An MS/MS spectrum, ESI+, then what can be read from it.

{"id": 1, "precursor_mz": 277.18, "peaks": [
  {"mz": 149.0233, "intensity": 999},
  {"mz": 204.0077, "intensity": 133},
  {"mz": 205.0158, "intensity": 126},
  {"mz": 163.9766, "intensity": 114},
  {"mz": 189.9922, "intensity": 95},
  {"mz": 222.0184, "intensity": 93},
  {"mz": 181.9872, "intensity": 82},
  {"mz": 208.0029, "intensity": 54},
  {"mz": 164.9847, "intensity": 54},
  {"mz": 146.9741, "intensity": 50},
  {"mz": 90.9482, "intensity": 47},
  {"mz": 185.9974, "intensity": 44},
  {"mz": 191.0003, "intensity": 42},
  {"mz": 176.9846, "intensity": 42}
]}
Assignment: No confident formula. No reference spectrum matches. Elutes at 760 s.

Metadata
Sample origin: Theonella swinhoei
Instrument: Q Exactive
Preparation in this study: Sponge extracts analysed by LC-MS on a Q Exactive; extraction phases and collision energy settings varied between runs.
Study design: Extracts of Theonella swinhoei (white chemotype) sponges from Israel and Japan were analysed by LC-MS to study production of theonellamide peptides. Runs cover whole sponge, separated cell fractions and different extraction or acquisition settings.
Data set: Theonella swinhoei (white chemotype)
